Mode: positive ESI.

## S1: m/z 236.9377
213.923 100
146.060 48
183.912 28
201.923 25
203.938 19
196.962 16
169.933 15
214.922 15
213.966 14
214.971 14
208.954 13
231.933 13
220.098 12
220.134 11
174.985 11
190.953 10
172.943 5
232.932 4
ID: Reads as inorganic or metal-containing ion. tR 1.0 min.

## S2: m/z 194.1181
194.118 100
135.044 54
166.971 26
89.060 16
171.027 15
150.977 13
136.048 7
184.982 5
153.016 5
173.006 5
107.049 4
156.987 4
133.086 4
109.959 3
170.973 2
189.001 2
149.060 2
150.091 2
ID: Ion formula probably C11H16NO2+. tR 1.0 min.
Peak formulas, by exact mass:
107.049 C7H7O+ (loss of C4H9NO)
135.044 C8H7O2+ (loss of C3H9N)
194.118 C11H16NO2+ (precursor)

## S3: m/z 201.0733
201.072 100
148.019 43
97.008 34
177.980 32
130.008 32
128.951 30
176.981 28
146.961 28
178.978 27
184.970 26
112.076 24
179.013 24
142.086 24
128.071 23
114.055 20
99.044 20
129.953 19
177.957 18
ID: No confident formula. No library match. tR 1.0 min.

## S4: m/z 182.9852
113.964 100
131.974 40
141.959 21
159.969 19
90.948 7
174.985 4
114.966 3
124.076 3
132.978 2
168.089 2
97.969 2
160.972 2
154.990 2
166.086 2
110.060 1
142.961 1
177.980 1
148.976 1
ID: Reads as inorganic or metal-containing ion. tR 1.0 min.

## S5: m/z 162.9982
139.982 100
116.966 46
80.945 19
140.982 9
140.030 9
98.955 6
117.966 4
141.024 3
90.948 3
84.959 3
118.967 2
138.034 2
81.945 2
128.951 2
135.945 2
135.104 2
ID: Reads as inorganic or metal-containing ion. tR 1.0 min.

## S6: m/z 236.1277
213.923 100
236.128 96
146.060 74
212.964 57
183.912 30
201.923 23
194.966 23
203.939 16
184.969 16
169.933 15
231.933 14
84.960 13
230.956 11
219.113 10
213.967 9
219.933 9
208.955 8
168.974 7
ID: Ion formula probably C13H18NO3+. This scan alone may not settle the call. Some main peaks are unassigned, so the spectrum may be mixed. tR 1.1 min.

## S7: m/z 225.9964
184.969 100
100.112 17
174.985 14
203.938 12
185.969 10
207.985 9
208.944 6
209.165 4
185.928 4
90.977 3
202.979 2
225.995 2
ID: Reads as inorganic or metal-containing ion. tR 1.1 min.

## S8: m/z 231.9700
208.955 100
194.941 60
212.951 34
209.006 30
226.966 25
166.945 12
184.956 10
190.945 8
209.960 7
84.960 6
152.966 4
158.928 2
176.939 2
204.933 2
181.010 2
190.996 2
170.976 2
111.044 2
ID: Reads as inorganic or metal-containing ion. tR 1.1 min.

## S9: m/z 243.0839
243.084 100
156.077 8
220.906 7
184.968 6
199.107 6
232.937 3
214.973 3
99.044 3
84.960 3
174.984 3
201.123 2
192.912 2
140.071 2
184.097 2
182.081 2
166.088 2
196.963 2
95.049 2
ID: No confident formula. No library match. tR 1.1 min.

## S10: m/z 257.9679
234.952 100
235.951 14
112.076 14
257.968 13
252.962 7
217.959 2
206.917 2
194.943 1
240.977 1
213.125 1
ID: Reads as inorganic or metal-containing ion. tR 1.1 min.

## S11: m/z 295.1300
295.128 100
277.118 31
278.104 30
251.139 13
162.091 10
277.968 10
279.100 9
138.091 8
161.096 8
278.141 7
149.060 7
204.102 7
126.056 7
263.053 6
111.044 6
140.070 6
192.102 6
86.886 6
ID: Ion formula probably C14H19N2O5+. This scan alone may not settle the call. tR 1.2 min.
Peak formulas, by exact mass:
111.044 C6H7O2+
126.056 C6H8NO2+
138.091 C8H12NO+
140.070 C7H10NO2+
149.060 C9H9O2+
161.096 C11H13O+
162.091 C10H12NO+
192.102 C11H14NO2+
204.102 C12H14NO2+ (loss of C2H5NO3)
251.139 C13H19N2O3+ (loss of CO2)
277.118 C14H17N2O4+ (loss of H2O)
278.104 C14H16NO5+ (loss of NH3)
295.128 C14H19N2O5+ (precursor)

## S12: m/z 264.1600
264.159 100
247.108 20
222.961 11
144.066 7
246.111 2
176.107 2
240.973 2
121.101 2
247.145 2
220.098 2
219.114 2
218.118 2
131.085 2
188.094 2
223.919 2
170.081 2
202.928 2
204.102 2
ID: Ion formula probably C15H22NO3+. The call may need more than this one scan. tR 1.3 min.

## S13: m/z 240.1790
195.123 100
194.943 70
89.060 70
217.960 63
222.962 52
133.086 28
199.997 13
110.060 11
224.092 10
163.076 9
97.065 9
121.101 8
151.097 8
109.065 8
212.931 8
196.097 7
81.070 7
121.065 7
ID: Ion formula probably C10H26NO5+. tR 1.3 min.

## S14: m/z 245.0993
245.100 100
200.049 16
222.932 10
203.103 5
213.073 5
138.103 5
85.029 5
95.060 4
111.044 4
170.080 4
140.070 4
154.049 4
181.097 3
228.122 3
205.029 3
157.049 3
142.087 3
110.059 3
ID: Ion formula probably C9H18NaO6+. This scan alone may not settle the call. tR 1.3 min.

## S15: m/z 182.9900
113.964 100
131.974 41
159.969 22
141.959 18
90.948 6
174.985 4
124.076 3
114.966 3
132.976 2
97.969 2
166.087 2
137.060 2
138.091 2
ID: Reads as inorganic or metal-containing ion. tR 1.4 min.

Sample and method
Source given for the study: environmental samples
MS platform: Q Exactive
Preparation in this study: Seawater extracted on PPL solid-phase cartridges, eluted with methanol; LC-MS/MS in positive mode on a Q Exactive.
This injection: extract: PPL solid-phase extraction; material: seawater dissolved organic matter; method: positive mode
Data set: Marine DOM Hawaii K-Bay Survey
Repository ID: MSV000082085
